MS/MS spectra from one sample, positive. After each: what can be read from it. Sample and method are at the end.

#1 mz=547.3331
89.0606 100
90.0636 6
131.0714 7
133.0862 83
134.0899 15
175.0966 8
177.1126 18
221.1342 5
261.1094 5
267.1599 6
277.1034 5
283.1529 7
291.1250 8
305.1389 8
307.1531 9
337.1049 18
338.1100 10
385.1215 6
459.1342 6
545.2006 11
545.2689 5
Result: Likely dodecaethylene glycol, OCCOCCOCCOCCOCCOCCOCCOCCOCCOCCOCCOCCO (C24H50O13, [M+H]+). Retention 201 s.
Possible structures for C24H50O13 [M+H]+ (probability): 75% dodecaethylene glycol, OCCOCCOCCOCCOCCOCCOCCOCCOCCOCCOCCOCCO; 25% other
Fragment ions: 89.0606 C4H9O2+; 131.0714 C6H11O3+; 133.0862 C6H13O3+; 175.0966 C8H15O4+; 177.1126 C8H17O4+; 221.1342 C17H17+; 267.1599 C15H23O4+; 283.1529 C15H23O5+; 291.1250 C16H19O5+

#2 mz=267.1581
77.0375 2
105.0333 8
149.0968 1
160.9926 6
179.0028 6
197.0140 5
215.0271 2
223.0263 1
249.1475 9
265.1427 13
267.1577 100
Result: Likely formula C13H24O4 ([M+Na]+, ion C13H24NaO4+). Retention 206 s.

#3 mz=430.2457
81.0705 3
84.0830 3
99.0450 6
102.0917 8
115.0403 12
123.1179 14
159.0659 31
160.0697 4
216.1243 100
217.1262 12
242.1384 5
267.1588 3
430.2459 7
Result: Likely COC(=O)CCC(=O)OCCN1C(C)(C)CC(OC(=O)CCC(=O)OC)CC1(C)C (C21H35NO8, [M+H]+). Retention 207 s.
Possible structures for C21H35NO8 [M+H]+ (probability): 78% COC(=O)CCC(=O)OCCN1C(C)(C)CC(OC(=O)CCC(=O)OC)CC1(C)C; 22% other
Fragment ions: 99.0450 C5H7O2+; 102.0917 C5H12NO+; 115.0403 C5H7O3+; 123.1179 C9H15+; 159.0659 C7H11O4+; 216.1243 C10H18NO4+; 242.1384 C12H20NO4+ loss of C9H16O4; 430.2459 precursor

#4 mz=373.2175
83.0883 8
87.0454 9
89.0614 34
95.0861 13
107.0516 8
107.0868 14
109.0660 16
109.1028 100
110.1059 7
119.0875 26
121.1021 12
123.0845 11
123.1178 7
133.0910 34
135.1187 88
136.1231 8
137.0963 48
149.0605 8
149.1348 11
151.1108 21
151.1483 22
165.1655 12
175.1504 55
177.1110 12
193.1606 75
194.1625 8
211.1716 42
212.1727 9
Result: By mass alone: 165.1655 C12H21+, 135.1187 C10H15+, 123.1178 C9H15+, 121.1021 C9H13+, 109.1028 C8H13+, 107.0868 C8H11+, 89.0614 C4H9O2+, 87.0454 C4H7O2+. Often a marker: 89.0614 (polyethylene glycol unit); isomers are possible. No confident formula. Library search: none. Retention 217 s.

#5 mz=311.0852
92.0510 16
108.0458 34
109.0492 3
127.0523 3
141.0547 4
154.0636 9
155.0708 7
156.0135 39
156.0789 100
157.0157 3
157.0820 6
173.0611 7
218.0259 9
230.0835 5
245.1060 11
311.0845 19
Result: Tentatively Sulfadimethoxine, COc1cc(NS(=O)(=O)c2ccc(N)cc2)nc(OC)n1 (C12H14N4O4S, [M+H]+). A better scan would help confirm this. Retention 234 s.
Possible structures for C12H14N4O4S [M+H]+ (probability): 68% Sulfadimethoxine, COc1cc(NS(=O)(=O)c2ccc(N)cc2)nc(OC)n1; 8% sulphamoprine, COc1cc(OC)nc(NS(=O)(=O)c2ccc(N)cc2)n1; 4% Sulfadoxine, COc1ncnc(NS(=O)(=O)c2ccc(N)cc2)c1OC; 20% other
Fragment ions: 92.0510 C6H6N+; 108.0458 C6H6NO+; 155.0708 C8H11O3+ loss of C4H4N4OS; 156.0135 C6H6NO2S+ loss of C6H9N3O2; 245.1060 C12H13N4O2+ loss of H2O2S; 311.0845 precursor

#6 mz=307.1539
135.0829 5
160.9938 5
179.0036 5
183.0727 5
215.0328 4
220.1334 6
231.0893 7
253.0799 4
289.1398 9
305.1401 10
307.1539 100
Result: Best ion formula, uncertain: C15H24NaO5+. A better scan would help confirm this. Retention 219 s.

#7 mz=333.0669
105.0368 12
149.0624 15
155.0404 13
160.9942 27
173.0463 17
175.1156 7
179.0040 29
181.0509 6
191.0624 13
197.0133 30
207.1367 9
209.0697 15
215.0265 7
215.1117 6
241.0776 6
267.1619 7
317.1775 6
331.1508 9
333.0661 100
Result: Tentatively Sulfadimethoxine, COc1cc(NS(=O)(=O)c2ccc(N)cc2)nc(OC)n1 or a related isomer (C12H14N4O4S, [M+Na]+). This ion alone may not settle the call. Retention 235 s.
Fragment ions: 105.0368 C4H9OS+; 241.0776 C9H13N4O2S+ loss of C3HNaO2; 333.0661 precursor

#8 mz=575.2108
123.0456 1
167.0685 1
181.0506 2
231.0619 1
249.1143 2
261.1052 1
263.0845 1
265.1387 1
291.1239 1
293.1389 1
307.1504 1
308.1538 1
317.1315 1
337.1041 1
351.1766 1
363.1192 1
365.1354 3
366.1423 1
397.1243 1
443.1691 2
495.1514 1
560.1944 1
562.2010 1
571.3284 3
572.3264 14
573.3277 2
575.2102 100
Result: Best ion formula, uncertain: C27H36NaO12+. Retention 199 s.

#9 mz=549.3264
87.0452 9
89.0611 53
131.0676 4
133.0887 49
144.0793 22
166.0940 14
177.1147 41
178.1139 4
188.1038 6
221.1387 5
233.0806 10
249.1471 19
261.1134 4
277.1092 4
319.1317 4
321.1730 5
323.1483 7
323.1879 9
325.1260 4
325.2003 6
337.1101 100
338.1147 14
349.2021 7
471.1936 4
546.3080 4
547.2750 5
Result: By mass alone: 89.0611 C4H9O2+, 87.0452 C4H7O2+. Often a marker: 89.0611 (polyethylene glycol unit); isomers are possible. No confident formula. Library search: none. Retention 239 s.

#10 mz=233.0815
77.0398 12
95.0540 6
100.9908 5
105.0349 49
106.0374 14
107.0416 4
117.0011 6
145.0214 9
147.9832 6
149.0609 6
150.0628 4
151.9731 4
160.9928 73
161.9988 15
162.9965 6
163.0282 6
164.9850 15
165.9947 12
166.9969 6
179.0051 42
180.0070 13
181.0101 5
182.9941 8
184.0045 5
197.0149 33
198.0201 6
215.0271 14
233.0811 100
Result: Ion formula C11H14NaO4+; adduct and structure open. Much of the strong signal is not assigned to this ion. Retention 226 s.

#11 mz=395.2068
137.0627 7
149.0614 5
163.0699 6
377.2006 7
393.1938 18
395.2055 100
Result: Ion formula C19H32NaO7+; adduct and structure open. This ion alone may not settle the call. Retention 217 s.

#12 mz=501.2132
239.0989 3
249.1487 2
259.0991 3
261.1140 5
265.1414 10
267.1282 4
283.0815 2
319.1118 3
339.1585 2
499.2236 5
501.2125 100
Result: Best ion formula, uncertain: C25H34NaO9+. This ion alone may not settle the call. Retention 219 s.
Fragment ions: 259.0991 C15H15O4+; 261.1140 C15H17O4+; 501.2125 precursor

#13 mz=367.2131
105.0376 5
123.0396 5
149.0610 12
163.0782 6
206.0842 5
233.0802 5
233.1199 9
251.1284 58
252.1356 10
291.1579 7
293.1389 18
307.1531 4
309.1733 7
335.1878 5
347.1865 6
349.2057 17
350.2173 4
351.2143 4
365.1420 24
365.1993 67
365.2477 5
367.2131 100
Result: Best ion formula, uncertain: C20H31O6+. Retention 233 s.
Fragment ions: 149.0610 C9H9O2+; 233.1199 C14H17O3+ loss of C6H14O3; 251.1284 C14H19O4+ loss of C6H12O2; 291.1579 C17H23O4+ loss of C3H8O2; 293.1389 C16H21O5+ loss of C4H10O; 307.1531 C17H23O5+ loss of C3H8O; 309.1733 C17H25O5+ loss of C3H6O; 335.1878 C19H27O5+ loss of CH4O; 367.2131 precursor

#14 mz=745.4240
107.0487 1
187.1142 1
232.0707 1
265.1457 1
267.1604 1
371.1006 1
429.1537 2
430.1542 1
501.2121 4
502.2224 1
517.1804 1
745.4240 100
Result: Tentatively HO-PEG16-OH, OCCOCCOCCOCCOCCOCCOCCOCCOCCOCCOCCOCCOCCOCCOCCOCCO (C32H66O17, [M+Na]+). This ion alone may not settle the call. Retention 217 s.
Fragment ions: 187.1142 C13H15O+; 265.1457 C15H21O4+; 267.1604 C15H23O4+; 429.1537 C14H30NaO13+; 501.2121 C18H38NaO14+; 517.1804 C17H34NaO16+; 745.4240 precursor

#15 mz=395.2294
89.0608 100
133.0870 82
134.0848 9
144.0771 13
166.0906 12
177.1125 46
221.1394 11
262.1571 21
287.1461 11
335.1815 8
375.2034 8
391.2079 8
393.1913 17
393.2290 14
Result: Likely magnesium adduct ion: MgC18H33N3O5+. Retention 220 s.

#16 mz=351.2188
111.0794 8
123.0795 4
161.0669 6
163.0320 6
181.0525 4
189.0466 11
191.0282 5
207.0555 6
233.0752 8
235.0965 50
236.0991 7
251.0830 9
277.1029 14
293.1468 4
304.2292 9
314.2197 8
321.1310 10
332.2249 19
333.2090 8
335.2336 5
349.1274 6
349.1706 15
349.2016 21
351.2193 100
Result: Best ion formula, uncertain: C18H32NaO5+. A better scan would help confirm this. Retention 234 s.

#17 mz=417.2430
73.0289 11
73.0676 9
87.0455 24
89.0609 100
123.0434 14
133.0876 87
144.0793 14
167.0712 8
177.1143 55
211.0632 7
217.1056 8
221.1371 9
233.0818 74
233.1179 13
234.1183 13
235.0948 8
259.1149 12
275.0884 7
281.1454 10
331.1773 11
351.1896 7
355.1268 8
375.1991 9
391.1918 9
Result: By mass alone: 89.0609 C4H9O2+, 87.0455 C4H7O2+, 73.0289 C3H5O2+. Often a marker: 89.0609 (polyethylene glycol unit); isomers are possible. No confident formula. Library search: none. Retention 223 s.

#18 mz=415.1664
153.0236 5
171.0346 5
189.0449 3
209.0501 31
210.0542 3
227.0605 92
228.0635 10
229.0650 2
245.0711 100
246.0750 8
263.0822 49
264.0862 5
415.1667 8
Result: Likely calcium adduct ion: CaC18H31O8+. A better scan would help confirm this. Retention 214 s.

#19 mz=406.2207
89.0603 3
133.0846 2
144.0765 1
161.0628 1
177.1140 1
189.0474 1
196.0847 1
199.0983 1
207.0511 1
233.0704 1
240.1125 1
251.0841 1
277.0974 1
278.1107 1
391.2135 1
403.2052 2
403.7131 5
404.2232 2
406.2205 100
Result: Best ion formula, uncertain: C22H32NO6+. The call may need more than this one scan. Retention 220 s.

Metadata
Organism: Homo sapiens
Acquired on: maXis
Preparation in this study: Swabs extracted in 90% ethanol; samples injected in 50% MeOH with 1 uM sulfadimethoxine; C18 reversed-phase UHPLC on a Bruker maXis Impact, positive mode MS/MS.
Sample: treatment: before probiotic supplement; method: C18 RP-UHPLC, positive, Bruker maXis Impact; material: rectal swab; clinical group: pregnant
Project: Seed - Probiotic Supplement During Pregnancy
